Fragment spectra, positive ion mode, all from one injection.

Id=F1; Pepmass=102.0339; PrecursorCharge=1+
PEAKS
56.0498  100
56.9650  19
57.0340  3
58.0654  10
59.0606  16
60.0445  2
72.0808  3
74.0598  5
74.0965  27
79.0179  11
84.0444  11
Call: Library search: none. Formula: undetermined. RT 627 s.

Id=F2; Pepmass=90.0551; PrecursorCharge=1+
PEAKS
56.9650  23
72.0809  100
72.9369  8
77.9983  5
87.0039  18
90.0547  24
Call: Ion formula probably C3H8NO2+. Much of the strong signal is not assigned to this ion. RT 629 s.

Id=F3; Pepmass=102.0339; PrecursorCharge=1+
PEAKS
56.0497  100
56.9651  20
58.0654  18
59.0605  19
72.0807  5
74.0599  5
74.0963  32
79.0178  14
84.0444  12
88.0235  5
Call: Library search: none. Formula: undetermined. RT 629 s.

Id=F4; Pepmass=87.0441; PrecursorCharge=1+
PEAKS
68.0494  6
69.0336  100 <C4H5O+ loss of H2O>
70.0289  3
70.0370  7
70.0651  6
87.0441  80 <C4H7O2+ precursor>
Call: Likely formula C4H6O2 ([M+H]+, ion C4H7O2+). A better scan would help confirm this. RT 639 s.
Chance of each structure for C4H6O2 [M+H]+: Crotonic acid, CC=CC(=O)O (10%) | gamma-Butyrolactone, O=C1CCCO1 (5%) | beta-Butyrolactone, CC1CC(=O)O1 (5%) | Cyclopropane carboxylic acid, O=C(O)C1CC1 (3%) | other (77%)

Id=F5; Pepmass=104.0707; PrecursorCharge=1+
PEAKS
69.0336  29 <C4H5O+ loss of H2O + NH3>
86.0601  25 <C4H8NO+ loss of H2O>
87.0441  100 <C4H7O2+ loss of NH3>
104.0704  5 <C4H10NO2+ precursor>
Call: Likely gamma-Aminobutyric acid, NCCCC(=O)O (C4H9NO2, [M+H]+). RT 641 s.
Chance of each structure for C4H9NO2 [M+H]+: gamma-Aminobutyric acid, NCCCC(=O)O (75%) | other (25%)

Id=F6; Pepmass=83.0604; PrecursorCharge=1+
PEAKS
53.0026  9
55.0546  9
56.0497  66 <C3H6N+ loss of HCN>
56.9650  6
83.0604  100 <C4H7N2+ precursor>
Call: [M+H]+ of C4H6N2; best candidate, uncertain: Fomepizole, Cc1cn[nH]c1. RT 649 s.
Chance of each structure for C4H6N2 [M+H]+: Fomepizole, Cc1cn[nH]c1 (69%) | 4-methylimidazole, Cc1cnc[nH]1 (5%) | other (26%)

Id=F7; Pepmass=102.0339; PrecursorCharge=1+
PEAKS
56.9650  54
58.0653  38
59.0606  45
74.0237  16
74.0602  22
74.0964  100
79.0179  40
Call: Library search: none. Formula: undetermined. RT 681 s.

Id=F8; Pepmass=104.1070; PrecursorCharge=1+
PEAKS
60.0446  100 <C2H6NO+ loss of C3H8>
61.0844  4
70.0290  4
88.0394  12
Call: Ion formula probably C5H14NO+. RT 683 s.
Chance of each structure for C5H14NO [M]+: Choline, C[N+](C)(C)CCO (24%) | other (76%)

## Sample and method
Organism or sample type: Mus musculus
Preparation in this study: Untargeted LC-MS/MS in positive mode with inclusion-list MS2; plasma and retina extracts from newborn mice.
Run details: method: positive mode LC-MS/MS; material: retina
Study: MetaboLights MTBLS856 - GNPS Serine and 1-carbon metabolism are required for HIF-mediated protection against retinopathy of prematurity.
Keywords: GNPS Metabolomics MetaboLights
